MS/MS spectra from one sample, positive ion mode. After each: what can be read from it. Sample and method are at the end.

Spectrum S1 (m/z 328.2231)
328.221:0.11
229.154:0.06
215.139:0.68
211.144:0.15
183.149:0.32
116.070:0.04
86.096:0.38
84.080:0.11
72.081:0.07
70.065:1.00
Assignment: Tentatively CCC(C)C(NC(=O)C1CCCN1C(=O)C(N)C(C)C)C(=O)O or a related isomer (C16H29N3O4, [M+H]+). It comes off at 133 s.
Annotated peaks: m/z 328.221 precursor; m/z 229.154 C11H21N2O3+; m/z 215.139 C10H19N2O3+; m/z 211.144 C11H19N2O2+; m/z 183.149 C10H19N2O+; m/z 116.070 C5H10NO2+; m/z 86.096 C5H12N+; m/z 84.080 C5H10N+; m/z 72.081 C4H10N+; m/z 70.065 C4H8N+
Chance of each structure for C16H29N3O4 [M+H]+: Ile-Pro-Val, CCC(C)C(N)C(=O)N1CCCC1C(=O)NC(C(=O)O)C(C)C (0.28); Leu-Pro-Val, CC(C)CC(N)C(=O)N1CCCC1C(=O)NC(C(=O)O)C(C)C (0.10); CCC(C)C(NC(=O)C1CCCN1C(=O)C(N)C(C)C)C(=O)O (0.03); something else (0.59)

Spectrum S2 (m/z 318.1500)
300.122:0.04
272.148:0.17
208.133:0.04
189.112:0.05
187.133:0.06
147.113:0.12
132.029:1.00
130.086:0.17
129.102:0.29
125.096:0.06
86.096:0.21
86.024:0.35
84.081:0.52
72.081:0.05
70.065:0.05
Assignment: Small ions: 147.113 C6H15N2O2+, 130.086 C6H12NO2+, 86.096 C5H12N+, 86.024 C3H4NO2+, 84.081 C5H10N+, 72.081 C4H10N+, 70.065 C4H8N+. It comes off at 133 s.

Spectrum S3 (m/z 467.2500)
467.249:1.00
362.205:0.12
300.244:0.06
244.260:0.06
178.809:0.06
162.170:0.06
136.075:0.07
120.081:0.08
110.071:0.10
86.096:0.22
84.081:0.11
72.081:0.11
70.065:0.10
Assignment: Tentative composition C22H35N4O7+. A better scan would help confirm this. It comes off at 133 s.
Annotated peaks: m/z 467.249 precursor; m/z 362.205 C19H28N3O4+; m/z 136.075 C8H10NO+; m/z 120.081 C8H10N+; m/z 110.071 C5H8N3+; m/z 86.096 C5H12N+; m/z 84.081 C5H10N+; m/z 72.081 C4H10N+; m/z 70.065 C4H8N+

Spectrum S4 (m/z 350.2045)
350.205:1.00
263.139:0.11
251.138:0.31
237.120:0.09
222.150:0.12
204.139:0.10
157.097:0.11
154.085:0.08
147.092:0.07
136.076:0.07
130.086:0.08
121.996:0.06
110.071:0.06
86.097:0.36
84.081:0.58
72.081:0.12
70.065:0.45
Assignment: C16H29N3NaO4+; most likely C16H29N3O4 as [M+Na]+. No structure assigned. It comes off at 135 s.
Annotated peaks: m/z 350.205 precursor; m/z 263.139 C14H19N2O3+; m/z 251.138 C13H19N2O3+; m/z 237.120 C10H18N2NaO3+; m/z 157.097 C7H13N2O2+; m/z 136.076 C8H10NO+; m/z 130.086 C6H12NO2+; m/z 110.071 C5H8N3+; m/z 86.097 C5H12N+; m/z 84.081 C5H10N+; m/z 72.081 C4H10N+; m/z 70.065 C4H8N+

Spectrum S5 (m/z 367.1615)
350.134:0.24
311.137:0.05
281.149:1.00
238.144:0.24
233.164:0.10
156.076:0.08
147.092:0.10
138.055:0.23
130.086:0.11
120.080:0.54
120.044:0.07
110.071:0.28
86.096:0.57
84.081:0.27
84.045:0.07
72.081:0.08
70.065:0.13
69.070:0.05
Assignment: Composition C16H23N4O6+; not identified further. A better scan would help confirm this. It comes off at 136 s.
Annotated peaks: m/z 350.134 C16H20N3O6+; m/z 281.149 C14H21N2O4+; m/z 238.144 C13H20NO3+; m/z 233.164 C14H21N2O+; m/z 156.076 C6H10N3O2+; m/z 147.092 C9H11N2+; m/z 138.055 C7H8NO2+; m/z 130.086 C6H12NO2+; m/z 120.080 C8H10N+; m/z 120.044 C7H6NO+; m/z 110.071 C5H8N3+; m/z 86.096 C5H12N+; m/z 84.081 C5H10N+; m/z 84.045 C4H6NO+; m/z 72.081 C4H10N+; m/z 70.065 C4H8N+; m/z 69.070 C5H9+

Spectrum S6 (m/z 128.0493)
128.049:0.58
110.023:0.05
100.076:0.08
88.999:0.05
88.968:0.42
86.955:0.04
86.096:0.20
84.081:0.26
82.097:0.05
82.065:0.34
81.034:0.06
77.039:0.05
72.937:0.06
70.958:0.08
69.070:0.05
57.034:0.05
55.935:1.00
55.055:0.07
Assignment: Composition C9H6N+; not identified further. This ion alone may not settle the call. Much of the strong signal is not assigned to this ion. It comes off at 137 s.

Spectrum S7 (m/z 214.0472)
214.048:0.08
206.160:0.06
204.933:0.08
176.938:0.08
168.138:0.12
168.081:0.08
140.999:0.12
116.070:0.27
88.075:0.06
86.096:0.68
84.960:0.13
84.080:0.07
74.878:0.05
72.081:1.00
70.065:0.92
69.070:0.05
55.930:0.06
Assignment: Tentative composition C10H9NNaO3+. This ion alone may not settle the call. Much of the strong signal is not assigned to this ion. It comes off at 139 s.

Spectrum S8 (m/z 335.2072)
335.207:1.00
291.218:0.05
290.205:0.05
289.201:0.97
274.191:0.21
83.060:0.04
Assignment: Tentative formulas, best first: C17H27N4O3+, score 0.89. If right, neutral C17H26N4O3, [M+H]+. Under C17H27N4O3+: fragments: 291.218 C16H27N4O+, 289.201 C16H25N4O+, 274.191 C16H24N3O+, 83.060 C4H7N2+. Precursor loses CH2O2 to 289.201. It comes off at 139 s.

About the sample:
Organism or sample type: Mus musculus
Acquired on: Q Exactive
Study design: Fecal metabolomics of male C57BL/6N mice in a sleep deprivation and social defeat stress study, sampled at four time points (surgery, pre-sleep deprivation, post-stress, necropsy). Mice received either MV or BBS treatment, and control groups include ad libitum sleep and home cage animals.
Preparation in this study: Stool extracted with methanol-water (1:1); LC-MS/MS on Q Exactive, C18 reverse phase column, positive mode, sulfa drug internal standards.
Sleep: ad libitum
Treatment: MV
Method: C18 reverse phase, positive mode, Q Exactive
Material: stool
Time: necropsy
Extract: methanol-water (1:1)
Latitude and longitude as deposited: 42.06 N, 87.67 W
Strain: C57BL/6N
Dataset: ONR Primary - Stool
Keywords: sleep, GNPS, ONR, Stool, Metabolomics
